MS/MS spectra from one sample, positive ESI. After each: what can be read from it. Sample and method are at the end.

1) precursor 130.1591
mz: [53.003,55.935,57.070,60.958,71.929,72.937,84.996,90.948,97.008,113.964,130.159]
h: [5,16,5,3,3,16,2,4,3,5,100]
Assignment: Best ion formula, uncertain: C8H20N+. Eluted at 9.8 min.

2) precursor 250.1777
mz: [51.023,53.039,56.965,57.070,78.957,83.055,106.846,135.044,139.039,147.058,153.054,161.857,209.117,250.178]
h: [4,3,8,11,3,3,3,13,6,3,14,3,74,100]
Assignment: Composition C13H25NNaO2+; not identified further. Another ion of the same compound would help confirm this. Eluted at 10.5 min.

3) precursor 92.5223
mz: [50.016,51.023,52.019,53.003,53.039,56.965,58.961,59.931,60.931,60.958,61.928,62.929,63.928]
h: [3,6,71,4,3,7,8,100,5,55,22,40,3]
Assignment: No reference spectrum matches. No confident formula. Eluted at 9.6 min.

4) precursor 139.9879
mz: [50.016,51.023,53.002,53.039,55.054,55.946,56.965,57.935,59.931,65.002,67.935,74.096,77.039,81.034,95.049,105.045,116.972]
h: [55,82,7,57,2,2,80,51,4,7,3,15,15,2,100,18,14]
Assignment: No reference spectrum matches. No confident formula. Eluted at 9.8 min.

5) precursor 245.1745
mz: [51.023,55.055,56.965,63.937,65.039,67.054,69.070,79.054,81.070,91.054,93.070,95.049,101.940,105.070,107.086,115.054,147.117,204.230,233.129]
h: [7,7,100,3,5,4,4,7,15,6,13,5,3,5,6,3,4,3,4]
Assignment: C13H25O4+; most likely C13H24O4 as [M+H]+. No structure assigned. Much of the strong signal is not assigned to this ion. Eluted at 9.9 min.

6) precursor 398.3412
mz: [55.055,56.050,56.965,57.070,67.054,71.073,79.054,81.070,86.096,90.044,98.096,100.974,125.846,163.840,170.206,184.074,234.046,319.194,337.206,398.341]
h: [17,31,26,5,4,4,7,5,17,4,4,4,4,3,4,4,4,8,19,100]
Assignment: [M+H]+ of C27H43NO; best candidate, uncertain: Solanidine, CC1CCC2C(C)C3C(CC4C5CC=C6CC(O)CCC6(C)C5CCC43C)N2C1. A better scan would help confirm this. Eluted at 9.6 min.
Ranked candidates for C27H43NO [M+H]+: 0.51 Solanidine, CC1CCC2C(C)C3C(CC4C5CC=C6CC(O)CCC6(C)C5CCC43C)N2C1; 0.05 CC1CCC2C(C)C3CCC4C(CC5C4CCC4CC(=O)CCC45C)C3CN2C1 (in silico); 0.04 CC1=C2CC3C(CC=C4CC(O)CCC43C)C2CCC1C(C)C1CCC(C)CN1; 0.03 CC1CCC2C(C)C3CCC4C5CC=C6CC(O)CCC6(C)C5CCC34CN2C1; 0.37 something else
Annotated peaks: 398.341: precursor; 98.096: C6H12N+; 86.096: C5H12N+; 81.070: C6H9+; 79.054: C6H7+; 67.054: C5H7+; 57.070: C4H9+; 56.050: C3H6N+; 55.055: C4H7+

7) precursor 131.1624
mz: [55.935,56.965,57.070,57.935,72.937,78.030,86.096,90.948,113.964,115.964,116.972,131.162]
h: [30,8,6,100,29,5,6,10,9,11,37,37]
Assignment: Best ion formula, uncertain: C8H20N+. What was isolated is the M+1 isotope of that ion. Eluted at 10.1 min.

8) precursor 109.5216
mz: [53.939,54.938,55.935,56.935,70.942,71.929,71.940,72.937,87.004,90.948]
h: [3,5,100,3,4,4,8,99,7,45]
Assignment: Reads as inorganic or metal-containing ion. Eluted at 10.0 min.

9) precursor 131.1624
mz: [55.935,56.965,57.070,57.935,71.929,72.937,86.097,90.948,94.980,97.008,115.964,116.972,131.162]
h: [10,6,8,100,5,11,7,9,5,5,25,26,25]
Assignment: Best ion formula, uncertain: C8H20N+. What was isolated is the M+1 isotope of that ion. Eluted at 10.5 min.

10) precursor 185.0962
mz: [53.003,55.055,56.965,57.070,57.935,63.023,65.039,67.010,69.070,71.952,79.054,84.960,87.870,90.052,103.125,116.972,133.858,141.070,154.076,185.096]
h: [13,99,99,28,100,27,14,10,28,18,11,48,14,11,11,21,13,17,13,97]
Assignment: Composition C13H13O+; not identified further. A better scan would help confirm this. Eluted at 9.8 min.

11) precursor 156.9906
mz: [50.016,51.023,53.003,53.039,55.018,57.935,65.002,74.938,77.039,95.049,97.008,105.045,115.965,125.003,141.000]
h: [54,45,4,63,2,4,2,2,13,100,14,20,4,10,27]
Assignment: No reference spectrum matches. No confident formula. Eluted at 9.9 min.

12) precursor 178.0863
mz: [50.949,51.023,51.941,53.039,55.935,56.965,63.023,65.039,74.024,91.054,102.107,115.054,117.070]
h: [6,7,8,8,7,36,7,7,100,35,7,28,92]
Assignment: C10H12NO2+; most likely C10H11NO2 as [M+H]+. No structure assigned. Eluted at 9.7 min.
Ranked candidates for C10H11NO2 [M+H]+: 0.40 6-phenyl-1,3-oxazinan-2-one, O=C1NCCC(c2ccccc2)O1; 0.05 3-isocyanato-1-phenylpropan-1-ol, O=C=NCCC(O)c1ccccc1; 0.55 something else
Annotated peaks: 117.070: C9H9+ (loss of CH3NO2); 115.054: C9H7+ (loss of CH5NO2); 91.054: C7H7+ (loss of C3H5NO2); 74.024: C2H4NO2+ (loss of C8H8); 65.039: C5H5+ (loss of C5H7NO2); 63.023: C5H3+ (loss of C5H9NO2); 53.039: C4H5+ (loss of C6H7NO2); 51.023: C4H3+ (loss of C6H9NO2)

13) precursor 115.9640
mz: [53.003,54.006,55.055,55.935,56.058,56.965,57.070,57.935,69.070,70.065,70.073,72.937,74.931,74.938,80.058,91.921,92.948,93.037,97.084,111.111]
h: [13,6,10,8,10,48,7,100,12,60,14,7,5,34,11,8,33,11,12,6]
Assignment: Likely nickel adduct ion: NiC2H4NO+. Eluted at 10.1 min.

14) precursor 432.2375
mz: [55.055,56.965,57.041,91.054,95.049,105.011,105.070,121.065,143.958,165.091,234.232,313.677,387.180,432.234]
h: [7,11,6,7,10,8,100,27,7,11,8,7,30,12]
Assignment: Best ion formula, uncertain: C24H34NO6+. Eluted at 10.2 min.
Annotated peaks: 432.234: precursor; 387.180: C22H27O6+ (loss of C2H7N); 165.091: C10H13O2+; 121.065: C8H9O+; 105.070: C8H9+; 95.049: C6H7O+; 91.054: C7H7+; 55.055: C4H7+

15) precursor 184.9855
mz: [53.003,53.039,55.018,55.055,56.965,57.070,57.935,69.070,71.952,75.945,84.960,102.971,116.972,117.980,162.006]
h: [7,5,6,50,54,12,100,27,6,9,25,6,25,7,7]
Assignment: Reads as inorganic or metal-containing ion. Eluted at 10.4 min.

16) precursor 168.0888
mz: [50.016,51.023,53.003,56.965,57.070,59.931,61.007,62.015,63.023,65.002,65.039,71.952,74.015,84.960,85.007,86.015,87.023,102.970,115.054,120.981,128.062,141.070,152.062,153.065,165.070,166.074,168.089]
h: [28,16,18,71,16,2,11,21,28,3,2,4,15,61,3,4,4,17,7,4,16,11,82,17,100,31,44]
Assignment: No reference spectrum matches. No confident formula. Small ions: 57.070 C4H9+. Eluted at 9.9 min.

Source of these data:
Sample origin: Homo sapiens
MS platform: Q Exactive
Run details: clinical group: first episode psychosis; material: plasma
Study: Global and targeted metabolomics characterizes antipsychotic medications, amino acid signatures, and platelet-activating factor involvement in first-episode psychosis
